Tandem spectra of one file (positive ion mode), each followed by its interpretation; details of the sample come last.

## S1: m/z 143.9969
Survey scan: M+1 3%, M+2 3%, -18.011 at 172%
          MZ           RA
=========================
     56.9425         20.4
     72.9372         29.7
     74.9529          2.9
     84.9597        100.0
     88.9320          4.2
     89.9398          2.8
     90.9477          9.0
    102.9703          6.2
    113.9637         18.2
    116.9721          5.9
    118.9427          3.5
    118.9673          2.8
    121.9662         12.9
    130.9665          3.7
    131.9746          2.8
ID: Likely inorganic or metal-containing ion. Confidence 0.80. Observed at 0.3 min. Energy setting: 40.

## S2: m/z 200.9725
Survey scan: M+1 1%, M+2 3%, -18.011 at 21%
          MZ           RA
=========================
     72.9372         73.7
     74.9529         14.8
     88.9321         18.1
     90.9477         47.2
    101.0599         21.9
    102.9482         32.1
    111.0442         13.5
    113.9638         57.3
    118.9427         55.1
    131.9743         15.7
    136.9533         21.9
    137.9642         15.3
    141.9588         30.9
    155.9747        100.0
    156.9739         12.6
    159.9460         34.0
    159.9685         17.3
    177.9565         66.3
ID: Likely inorganic or metal-containing ion. Confidence 0.80. Observed at 0.3 min. Energy setting: 40.

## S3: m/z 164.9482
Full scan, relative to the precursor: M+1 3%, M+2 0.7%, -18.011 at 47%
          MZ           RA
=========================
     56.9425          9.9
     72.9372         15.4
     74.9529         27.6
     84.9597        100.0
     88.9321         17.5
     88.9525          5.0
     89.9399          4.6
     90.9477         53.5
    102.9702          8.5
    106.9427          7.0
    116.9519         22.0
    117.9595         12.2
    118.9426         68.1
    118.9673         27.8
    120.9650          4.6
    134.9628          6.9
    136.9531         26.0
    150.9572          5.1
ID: Likely inorganic or metal-containing ion. Confidence 0.80. Observed at 0.3 min. Energy setting: 40.

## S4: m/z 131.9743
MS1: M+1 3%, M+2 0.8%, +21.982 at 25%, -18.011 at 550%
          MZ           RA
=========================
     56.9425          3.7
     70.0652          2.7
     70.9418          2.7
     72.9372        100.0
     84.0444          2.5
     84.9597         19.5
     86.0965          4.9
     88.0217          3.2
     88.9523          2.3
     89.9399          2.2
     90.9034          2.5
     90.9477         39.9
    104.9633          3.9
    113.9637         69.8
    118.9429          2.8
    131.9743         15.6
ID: Likely inorganic or metal-containing ion. Confidence 0.80. Observed at 0.3 min. Energy setting: 40.

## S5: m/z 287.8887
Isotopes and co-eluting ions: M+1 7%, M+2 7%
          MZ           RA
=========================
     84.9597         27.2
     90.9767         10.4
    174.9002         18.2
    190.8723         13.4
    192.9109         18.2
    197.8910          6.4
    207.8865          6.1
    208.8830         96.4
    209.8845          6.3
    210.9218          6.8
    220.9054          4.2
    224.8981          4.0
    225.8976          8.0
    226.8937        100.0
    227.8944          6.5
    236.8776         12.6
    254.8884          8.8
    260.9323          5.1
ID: Likely inorganic or metal-containing ion. Confidence 0.80. Observed at 0.3 min. Energy setting: 40.

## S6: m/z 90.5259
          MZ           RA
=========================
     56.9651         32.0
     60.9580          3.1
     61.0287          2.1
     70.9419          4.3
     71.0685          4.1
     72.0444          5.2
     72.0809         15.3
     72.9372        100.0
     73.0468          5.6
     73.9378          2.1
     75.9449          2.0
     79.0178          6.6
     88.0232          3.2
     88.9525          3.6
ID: No confident match or formula. The spectrum may be mixed. Observed at 0.3 min. Energy setting: 40.

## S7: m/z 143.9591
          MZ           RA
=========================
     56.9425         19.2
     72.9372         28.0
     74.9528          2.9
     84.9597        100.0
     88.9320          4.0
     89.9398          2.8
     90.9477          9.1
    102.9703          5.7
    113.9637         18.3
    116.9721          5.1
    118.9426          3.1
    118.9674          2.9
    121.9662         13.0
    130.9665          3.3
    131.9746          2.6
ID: Likely inorganic or metal-containing ion. Confidence 0.80. The spectrum may be mixed. Observed at 0.3 min. Energy setting: 40.

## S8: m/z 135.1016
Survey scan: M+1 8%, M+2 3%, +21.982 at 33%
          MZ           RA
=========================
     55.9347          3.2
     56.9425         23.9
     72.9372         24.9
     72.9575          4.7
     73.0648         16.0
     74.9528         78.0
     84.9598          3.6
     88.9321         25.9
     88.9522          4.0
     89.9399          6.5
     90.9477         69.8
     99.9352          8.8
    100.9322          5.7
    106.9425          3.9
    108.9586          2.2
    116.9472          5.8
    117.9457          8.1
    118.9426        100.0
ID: Ion C6H15O3+, likely [M+H]+ of C6H14O3; structure open. Some main peaks are unassigned, so the spectrum may be mixed. Observed at 0.3 min. Energy setting: 40.

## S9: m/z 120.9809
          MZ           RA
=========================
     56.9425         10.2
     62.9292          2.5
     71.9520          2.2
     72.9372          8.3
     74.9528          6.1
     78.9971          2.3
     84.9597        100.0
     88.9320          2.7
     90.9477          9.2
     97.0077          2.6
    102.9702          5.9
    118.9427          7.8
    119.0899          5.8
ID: Likely inorganic or metal-containing ion. Confidence 0.80. The spectrum may be mixed. Observed at 0.3 min. Energy setting: 40.

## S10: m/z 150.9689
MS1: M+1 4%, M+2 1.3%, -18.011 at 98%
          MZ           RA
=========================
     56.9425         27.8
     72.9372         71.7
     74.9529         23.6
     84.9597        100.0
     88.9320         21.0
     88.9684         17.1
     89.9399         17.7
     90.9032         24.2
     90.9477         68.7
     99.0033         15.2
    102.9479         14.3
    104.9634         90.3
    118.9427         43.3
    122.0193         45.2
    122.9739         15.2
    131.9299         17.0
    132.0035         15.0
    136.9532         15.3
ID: Likely inorganic or metal-containing ion. Confidence 0.80. Observed at 0.3 min. Energy setting: 40.

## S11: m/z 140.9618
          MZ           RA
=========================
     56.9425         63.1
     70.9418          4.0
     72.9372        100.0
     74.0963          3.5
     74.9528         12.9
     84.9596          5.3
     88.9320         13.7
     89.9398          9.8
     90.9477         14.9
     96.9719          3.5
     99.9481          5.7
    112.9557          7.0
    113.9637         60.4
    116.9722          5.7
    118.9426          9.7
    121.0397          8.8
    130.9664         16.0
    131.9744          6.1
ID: Likely inorganic or metal-containing ion. Confidence 0.80. The spectrum may be mixed. Observed at 0.3 min. Energy setting: 40.

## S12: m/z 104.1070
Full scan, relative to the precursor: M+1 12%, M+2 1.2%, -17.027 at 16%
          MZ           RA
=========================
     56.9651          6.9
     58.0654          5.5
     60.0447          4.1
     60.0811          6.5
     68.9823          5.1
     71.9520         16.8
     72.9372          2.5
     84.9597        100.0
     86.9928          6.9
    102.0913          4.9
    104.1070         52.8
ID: Best ion formula, uncertain: C5H14NO+. Some main peaks are unassigned, so the spectrum may be mixed. Observed at 0.3 min. Energy setting: 40.

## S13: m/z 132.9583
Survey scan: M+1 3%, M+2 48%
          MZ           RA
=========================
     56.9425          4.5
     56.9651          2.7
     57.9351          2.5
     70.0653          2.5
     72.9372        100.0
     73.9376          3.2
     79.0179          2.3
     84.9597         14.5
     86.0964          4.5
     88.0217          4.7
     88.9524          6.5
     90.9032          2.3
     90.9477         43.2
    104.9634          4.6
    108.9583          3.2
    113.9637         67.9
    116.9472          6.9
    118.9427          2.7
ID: Likely inorganic or metal-containing ion. Confidence 0.80. Observed at 0.3 min. Energy setting: 40.

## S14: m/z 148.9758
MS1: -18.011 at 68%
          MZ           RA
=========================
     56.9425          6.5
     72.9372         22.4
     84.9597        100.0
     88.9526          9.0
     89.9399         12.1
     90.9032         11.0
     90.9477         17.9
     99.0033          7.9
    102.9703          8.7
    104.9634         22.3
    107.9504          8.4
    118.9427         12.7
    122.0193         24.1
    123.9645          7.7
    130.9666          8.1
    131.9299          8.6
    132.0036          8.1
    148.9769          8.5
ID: Likely inorganic or metal-containing ion. Confidence 0.80. Observed at 0.3 min. Energy setting: 40.

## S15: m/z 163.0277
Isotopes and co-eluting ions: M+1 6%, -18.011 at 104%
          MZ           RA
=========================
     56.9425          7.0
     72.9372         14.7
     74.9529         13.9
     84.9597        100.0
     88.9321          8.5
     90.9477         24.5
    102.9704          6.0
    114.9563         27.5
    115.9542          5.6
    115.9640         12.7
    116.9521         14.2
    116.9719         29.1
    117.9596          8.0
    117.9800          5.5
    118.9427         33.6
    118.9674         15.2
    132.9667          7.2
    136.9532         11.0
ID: Likely inorganic or metal-containing ion. Confidence 0.80. Observed at 0.3 min. Energy setting: 40.

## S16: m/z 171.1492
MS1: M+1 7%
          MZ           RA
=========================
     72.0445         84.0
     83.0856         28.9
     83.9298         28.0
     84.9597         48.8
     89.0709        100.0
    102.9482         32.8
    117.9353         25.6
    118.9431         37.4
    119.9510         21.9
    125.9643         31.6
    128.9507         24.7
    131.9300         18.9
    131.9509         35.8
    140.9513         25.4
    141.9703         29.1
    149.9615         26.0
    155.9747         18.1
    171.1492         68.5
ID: Best ion formula, uncertain: C9H19N2O+. This spectrum alone may not be enough to confirm it. Some main peaks are unassigned, so the spectrum may be mixed. Observed at 0.3 min. Energy setting: 40.

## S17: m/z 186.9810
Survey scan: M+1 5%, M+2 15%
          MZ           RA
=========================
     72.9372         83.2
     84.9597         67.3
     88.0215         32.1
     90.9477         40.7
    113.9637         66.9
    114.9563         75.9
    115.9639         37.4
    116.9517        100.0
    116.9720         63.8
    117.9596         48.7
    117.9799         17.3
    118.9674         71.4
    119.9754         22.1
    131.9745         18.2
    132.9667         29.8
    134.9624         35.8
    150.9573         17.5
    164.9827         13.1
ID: Likely inorganic or metal-containing ion. Confidence 0.80. Observed at 0.3 min. Energy setting: 40.

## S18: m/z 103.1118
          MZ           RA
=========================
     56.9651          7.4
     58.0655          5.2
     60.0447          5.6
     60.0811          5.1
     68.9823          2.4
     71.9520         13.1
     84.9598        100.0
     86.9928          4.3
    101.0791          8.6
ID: Ion C6H15O+, likely [M+H]+ of C6H14O; structure open. Some main peaks are unassigned, so the spectrum may be mixed. The spectrum may be mixed. Observed at 0.3 min. Energy setting: 40.

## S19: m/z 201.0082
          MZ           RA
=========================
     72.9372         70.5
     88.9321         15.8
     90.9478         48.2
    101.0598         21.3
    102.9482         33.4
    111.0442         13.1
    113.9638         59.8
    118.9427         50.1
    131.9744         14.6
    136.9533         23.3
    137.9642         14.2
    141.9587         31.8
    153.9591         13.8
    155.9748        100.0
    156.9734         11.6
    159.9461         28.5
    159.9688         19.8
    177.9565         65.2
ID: Likely inorganic or metal-containing ion. Confidence 0.80. The spectrum may be mixed. Observed at 0.3 min. Energy setting: 40.

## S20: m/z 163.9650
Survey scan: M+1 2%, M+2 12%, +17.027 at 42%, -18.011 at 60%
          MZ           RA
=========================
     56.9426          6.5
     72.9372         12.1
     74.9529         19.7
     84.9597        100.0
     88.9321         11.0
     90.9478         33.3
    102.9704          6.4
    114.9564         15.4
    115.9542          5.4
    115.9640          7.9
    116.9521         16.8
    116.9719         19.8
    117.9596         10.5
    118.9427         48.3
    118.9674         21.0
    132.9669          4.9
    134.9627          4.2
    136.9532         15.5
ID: Likely inorganic or metal-containing ion. Confidence 0.80. Observed at 0.3 min. Energy setting: 40.

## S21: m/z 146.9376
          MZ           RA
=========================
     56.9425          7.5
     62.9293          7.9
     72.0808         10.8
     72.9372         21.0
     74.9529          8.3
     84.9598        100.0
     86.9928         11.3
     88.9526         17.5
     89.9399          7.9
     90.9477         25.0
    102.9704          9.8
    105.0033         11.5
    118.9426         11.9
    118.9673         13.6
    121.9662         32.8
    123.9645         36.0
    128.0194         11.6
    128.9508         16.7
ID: Likely inorganic or metal-containing ion. Confidence 0.80. The spectrum may be mixed. Observed at 0.3 min. Energy setting: 40.

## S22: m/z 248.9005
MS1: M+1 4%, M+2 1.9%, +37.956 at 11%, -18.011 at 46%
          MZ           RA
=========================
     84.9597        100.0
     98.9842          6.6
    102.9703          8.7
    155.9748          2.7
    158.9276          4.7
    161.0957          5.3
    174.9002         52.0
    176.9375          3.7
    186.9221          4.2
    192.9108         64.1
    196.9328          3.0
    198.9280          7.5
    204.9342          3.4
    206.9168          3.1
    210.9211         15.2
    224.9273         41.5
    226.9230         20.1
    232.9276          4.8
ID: Likely inorganic or metal-containing ion. Confidence 0.80. Observed at 0.3 min. Energy setting: 40.

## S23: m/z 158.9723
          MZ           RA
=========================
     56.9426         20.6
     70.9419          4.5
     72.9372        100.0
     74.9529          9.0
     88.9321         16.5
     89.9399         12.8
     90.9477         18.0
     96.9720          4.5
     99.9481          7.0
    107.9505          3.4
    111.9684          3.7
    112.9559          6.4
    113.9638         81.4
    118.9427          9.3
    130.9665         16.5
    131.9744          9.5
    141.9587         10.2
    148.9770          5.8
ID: Likely inorganic or metal-containing ion. Confidence 0.80. The spectrum may be mixed. Observed at 0.3 min. Energy setting: 40.

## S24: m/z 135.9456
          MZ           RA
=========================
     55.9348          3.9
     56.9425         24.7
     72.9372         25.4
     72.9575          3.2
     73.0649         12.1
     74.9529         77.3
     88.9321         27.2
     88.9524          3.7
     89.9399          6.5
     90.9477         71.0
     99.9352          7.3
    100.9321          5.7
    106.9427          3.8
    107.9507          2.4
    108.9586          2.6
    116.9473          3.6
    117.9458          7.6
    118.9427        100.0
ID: Likely inorganic or metal-containing ion. Confidence 0.80. The spectrum may be mixed. Observed at 0.3 min. Energy setting: 40.

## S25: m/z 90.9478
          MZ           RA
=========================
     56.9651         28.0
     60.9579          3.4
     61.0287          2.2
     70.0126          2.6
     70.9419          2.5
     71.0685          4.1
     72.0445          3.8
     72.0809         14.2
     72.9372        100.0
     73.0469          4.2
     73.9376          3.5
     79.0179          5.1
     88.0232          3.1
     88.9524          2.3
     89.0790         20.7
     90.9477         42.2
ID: Likely inorganic or metal-containing ion. Confidence 0.80. The spectrum may be mixed. Observed at 0.3 min. Energy setting: 40.

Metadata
Organism or sample type: Caenorhabditis elegans
Method: positive mode
Extract: Unfractionated
Treatment: heat shock
Dataset: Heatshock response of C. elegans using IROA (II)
